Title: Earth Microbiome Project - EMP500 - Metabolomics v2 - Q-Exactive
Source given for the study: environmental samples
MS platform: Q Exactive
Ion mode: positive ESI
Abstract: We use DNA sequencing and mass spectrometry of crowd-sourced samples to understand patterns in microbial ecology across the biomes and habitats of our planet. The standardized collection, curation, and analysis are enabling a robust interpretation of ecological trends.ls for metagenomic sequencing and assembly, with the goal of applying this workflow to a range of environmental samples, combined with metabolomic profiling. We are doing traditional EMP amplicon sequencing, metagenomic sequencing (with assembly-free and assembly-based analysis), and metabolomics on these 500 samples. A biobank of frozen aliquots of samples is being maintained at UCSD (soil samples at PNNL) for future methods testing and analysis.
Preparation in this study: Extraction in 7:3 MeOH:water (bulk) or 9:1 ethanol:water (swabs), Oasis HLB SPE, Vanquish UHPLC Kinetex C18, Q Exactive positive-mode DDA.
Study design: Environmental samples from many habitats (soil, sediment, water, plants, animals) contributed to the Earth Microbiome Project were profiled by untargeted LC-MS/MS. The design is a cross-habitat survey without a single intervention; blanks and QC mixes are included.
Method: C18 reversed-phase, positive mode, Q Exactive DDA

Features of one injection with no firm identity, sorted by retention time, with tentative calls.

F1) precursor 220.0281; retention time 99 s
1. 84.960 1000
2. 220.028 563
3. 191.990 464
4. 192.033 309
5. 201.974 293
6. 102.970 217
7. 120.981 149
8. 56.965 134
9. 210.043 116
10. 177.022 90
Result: Reads as calcium adduct ion (CaC9H10NO3+).

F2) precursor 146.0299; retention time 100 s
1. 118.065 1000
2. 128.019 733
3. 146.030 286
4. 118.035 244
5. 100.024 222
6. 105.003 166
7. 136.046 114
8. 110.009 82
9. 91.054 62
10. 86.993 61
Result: Reads as magnesium adduct ion (MgC3H8NO4+). A better scan would help confirm this.

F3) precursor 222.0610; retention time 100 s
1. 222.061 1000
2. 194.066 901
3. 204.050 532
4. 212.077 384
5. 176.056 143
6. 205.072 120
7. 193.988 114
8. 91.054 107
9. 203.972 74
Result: Mass differences fit H2O to 204.050, CO to 194.066, CH2O2 to 176.056.

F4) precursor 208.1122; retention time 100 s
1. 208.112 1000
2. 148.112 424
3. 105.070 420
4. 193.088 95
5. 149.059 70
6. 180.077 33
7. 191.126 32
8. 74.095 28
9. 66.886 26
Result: Ion C15H14N+, likely [M+H]+ of C15H13N; structure open.
Peak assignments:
  105.070 C8H9+ loss of C7H5N
  193.088 C14H11N+•
  208.112 C15H14N+ (precursor)
Candidates, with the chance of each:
  0.11 2-(2,6-dimethylphenyl)-6-ethynylpyridine, C#Cc1cccc(-c2c(C)cccc2C)n1 as [M+H]+
  0.05 10-methyl-11H-benzo[c][1]benzazepine, Cc1cccc2c1Cc1ccccc1N=C2 as [M+H]+
  0.04 N-phenethylbenzamide, O=C(NCCc1ccccc1)c1ccccc1 as [M+H-H2O]+
  0.03 2-(2,6-dimethylphenyl)benzonitrile, Cc1cccc(C)c1-c1ccccc1C#N as [M+H]+
  0.77 other

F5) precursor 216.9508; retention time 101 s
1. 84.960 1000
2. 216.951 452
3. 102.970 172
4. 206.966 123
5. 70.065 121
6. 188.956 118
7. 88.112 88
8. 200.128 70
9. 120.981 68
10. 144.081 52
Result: Mass differences fit CO to 188.956.

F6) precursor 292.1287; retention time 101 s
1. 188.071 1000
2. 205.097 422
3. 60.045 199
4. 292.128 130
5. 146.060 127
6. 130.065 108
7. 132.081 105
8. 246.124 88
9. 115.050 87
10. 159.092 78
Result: [M+H]+ of C14H17N3O4; probably NC(CO)C(=O)NC(Cc1c[nH]c2ccccc12)C(=O)O or a near isomer.
Peak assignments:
  60.045 C2H6NO+
  115.050 C4H7N2O2+ loss of C10H11NO2
  130.065 C9H8N+ loss of C5H10N2O4
  132.081 C9H10N+ loss of C5H8N2O4
  146.060 C9H8NO+ loss of C5H10N2O3
  159.092 C10H11N2+ loss of C4H7NO4
  188.071 C11H10NO2+ loss of C3H8N2O2
  205.097 C11H13N2O2+ loss of C3H5NO2
  246.124 C13H16N3O2+ loss of CH2O2
  292.128 C14H18N3O4+ (precursor)
Candidates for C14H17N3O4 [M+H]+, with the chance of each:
  0.74 NC(CO)C(=O)NC(Cc1c[nH]c2ccccc12)C(=O)O
  0.26 other

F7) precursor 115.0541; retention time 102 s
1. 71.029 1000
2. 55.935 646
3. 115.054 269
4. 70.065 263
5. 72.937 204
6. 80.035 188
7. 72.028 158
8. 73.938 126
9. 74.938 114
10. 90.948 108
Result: Reads as inorganic or metal-containing ion. A better scan would help confirm this.

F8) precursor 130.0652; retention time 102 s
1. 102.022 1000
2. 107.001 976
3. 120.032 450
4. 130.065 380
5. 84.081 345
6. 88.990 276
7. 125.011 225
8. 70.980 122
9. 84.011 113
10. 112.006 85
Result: Best ion formula, uncertain: C9H8N+. A better scan would help confirm this. Much of the strong signal is not assigned to this ion.

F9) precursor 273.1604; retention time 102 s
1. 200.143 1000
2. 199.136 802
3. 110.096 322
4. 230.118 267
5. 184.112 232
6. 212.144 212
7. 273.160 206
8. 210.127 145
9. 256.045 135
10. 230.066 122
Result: Tentative formulas, best first: C16H21N2O2+, score 0.61. If right, neutral C16H20N2O2, [M+H]+. Under C16H21N2O2+: fragments: 230.118 C14H16NO2+, 212.144 C15H18N+, 210.127 C15H16N+, 200.143 C14H18N+, 184.112 C13H14N+, 110.096 C7H12N+.

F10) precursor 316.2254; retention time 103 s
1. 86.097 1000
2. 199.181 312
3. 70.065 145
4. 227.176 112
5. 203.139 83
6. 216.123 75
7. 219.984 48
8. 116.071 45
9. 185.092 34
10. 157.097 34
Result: By mass alone: 86.097 C5H12N+, 70.065 C4H8N+. Possible markers: 86.097 (leucine or isoleucine immonium).

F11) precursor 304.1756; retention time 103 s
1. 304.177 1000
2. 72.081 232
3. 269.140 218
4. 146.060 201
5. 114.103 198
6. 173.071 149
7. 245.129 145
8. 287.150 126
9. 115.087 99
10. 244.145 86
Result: Best ion formula, uncertain: C15H22N5O2+.
Peak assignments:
  72.081 C4H10N+
  114.103 C5H12N3+ loss of C10H10N2O2
  115.087 C5H11N2O+ loss of C10H11N3O
  146.060 C9H8NO+ loss of C6H14N4O
  173.071 C10H9N2O+ loss of C5H13N3O
  244.145 C14H18N3O+ loss of CH4N2O
  245.129 C14H17N2O2+ loss of CH5N3
  269.140 C15H17N4O+ loss of H2O + NH3
  287.150 C15H19N4O2+ loss of NH3
  304.177 C15H22N5O2+ (precursor)
Candidates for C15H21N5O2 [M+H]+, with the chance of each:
  0.11 N=C(N)NCCCCNC(=O)CC1C(=O)Nc2ccccc21 (in silico)
  0.04 N=C(N)NCCCCNC(=O)Cc1c[nH]c2ccc(O)cc12 (in silico)
  0.85 other

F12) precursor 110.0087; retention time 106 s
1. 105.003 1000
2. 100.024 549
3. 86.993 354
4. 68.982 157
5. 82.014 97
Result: Reads as magnesium adduct ion (MgC3H4NO2+).

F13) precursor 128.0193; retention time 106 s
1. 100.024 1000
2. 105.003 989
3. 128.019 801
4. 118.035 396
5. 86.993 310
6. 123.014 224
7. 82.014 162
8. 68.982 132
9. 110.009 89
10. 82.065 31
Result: Reads as magnesium adduct ion (MgC3H6NO3+).

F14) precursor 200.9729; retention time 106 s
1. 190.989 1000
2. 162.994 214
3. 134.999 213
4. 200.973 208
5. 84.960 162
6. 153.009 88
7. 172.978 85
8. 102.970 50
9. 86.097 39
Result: Reads as calcium adduct ion (CaC8H3NO3+).

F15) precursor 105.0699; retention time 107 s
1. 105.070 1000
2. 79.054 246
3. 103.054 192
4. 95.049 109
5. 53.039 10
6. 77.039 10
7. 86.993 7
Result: Ion formula C8H9+; adduct and structure open.
